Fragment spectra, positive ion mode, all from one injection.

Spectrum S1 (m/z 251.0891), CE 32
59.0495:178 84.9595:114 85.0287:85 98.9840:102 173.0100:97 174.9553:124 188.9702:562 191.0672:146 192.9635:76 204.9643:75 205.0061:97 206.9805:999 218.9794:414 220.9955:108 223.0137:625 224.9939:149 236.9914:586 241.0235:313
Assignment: Low-mass fragments fit 85.0287 C4H5O2+, 59.0495 C3H7O+. Formula: undetermined. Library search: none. The spectrum may be mixed. tR 529 s.

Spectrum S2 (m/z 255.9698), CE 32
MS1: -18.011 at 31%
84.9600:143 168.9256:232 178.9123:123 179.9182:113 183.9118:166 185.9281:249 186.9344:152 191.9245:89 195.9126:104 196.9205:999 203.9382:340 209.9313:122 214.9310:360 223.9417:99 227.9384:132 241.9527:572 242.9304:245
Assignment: Reads as inorganic or metal-containing ion. tR 525 s.

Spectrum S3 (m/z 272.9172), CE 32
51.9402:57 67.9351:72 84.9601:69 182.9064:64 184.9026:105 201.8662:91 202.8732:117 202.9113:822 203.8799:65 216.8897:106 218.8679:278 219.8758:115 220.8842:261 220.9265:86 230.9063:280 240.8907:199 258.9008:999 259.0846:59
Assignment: Reads as inorganic or metal-containing ion. The spectrum may be mixed. tR 529 s.

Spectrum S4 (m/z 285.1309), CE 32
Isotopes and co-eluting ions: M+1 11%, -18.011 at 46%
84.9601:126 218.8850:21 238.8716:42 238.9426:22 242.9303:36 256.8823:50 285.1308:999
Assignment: Ion formula C12H22NaO6+; adduct and structure open. Another ion of the same compound would help confirm this. tR 516 s.

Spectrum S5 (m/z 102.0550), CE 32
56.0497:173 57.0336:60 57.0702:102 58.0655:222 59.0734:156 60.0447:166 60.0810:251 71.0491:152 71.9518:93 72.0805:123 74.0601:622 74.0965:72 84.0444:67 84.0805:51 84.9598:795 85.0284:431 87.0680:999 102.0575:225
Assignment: C4H8NO2+; most likely C4H7NO2 as [M+H]+. No structure assigned. The spectrum may be mixed. tR 521 s.

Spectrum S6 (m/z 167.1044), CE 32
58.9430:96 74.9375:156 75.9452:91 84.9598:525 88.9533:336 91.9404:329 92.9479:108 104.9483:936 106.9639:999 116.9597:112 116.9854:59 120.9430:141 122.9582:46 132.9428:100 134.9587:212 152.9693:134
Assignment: Reads as inorganic or metal-containing ion. The spectrum may be mixed. tR 527 s.

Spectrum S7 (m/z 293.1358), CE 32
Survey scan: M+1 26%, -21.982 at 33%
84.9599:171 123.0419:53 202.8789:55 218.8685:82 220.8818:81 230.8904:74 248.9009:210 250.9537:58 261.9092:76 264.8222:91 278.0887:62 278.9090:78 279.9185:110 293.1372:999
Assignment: Reads as inorganic or metal-containing ion. tR 525 s.

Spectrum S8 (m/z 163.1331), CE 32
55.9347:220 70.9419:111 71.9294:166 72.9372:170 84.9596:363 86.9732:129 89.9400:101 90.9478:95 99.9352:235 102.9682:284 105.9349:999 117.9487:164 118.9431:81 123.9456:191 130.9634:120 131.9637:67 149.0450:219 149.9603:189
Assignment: Reads as inorganic or metal-containing ion. The spectrum may be mixed. tR 530 s.

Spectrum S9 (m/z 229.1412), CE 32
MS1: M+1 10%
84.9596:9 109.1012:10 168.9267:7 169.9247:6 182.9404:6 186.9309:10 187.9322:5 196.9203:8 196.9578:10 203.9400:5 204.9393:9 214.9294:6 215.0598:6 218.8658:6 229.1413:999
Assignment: Reads as inorganic or metal-containing ion. tR 529 s.

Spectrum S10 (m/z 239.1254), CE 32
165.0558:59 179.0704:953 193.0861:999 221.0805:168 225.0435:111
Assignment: Reads as siloxane background ion. This scan alone may not settle the call. The spectrum may be mixed. tR 512 s.

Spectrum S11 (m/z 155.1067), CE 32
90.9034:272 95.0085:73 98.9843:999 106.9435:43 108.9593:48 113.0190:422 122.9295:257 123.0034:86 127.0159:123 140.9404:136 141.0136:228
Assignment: Best ion formula, uncertain: C9H15O2+. The call may need more than this one scan. Some main peaks are unassigned, so the spectrum may be mixed. The spectrum may be mixed. tR 531 s.

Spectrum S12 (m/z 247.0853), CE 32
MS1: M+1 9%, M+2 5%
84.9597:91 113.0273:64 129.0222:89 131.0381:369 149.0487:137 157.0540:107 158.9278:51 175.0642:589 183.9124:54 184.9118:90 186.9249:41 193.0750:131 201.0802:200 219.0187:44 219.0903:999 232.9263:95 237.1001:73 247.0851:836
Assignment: Likely calcium adduct ion: CaC9H19O5+. tR 526 s.

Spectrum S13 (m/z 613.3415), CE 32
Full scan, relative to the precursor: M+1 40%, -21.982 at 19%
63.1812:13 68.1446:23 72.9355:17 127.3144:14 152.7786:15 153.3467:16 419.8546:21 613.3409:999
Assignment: Ion formula C26H54NaO14+; adduct and structure open. Another ion of the same compound would help confirm this. tR 525 s.

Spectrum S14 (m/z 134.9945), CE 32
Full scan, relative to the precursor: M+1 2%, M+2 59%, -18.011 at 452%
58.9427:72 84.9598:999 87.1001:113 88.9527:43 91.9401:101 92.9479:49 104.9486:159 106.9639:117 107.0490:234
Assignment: Reads as inorganic or metal-containing ion. tR 520 s.

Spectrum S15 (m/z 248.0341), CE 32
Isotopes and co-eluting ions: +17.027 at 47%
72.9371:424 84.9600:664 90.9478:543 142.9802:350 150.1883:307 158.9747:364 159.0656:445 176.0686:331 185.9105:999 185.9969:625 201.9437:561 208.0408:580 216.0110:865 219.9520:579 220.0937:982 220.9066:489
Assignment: Reads as inorganic or metal-containing ion. tR 528 s.

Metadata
Source: Homo sapiens
Acquired on: Thermo Q Exactive HF-X Orbitrap
Study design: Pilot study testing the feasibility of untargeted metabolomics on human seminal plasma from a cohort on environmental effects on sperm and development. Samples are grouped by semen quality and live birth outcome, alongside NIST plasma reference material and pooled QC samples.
Run type: standard
Material: NIST SRM 1950 blood plasma
This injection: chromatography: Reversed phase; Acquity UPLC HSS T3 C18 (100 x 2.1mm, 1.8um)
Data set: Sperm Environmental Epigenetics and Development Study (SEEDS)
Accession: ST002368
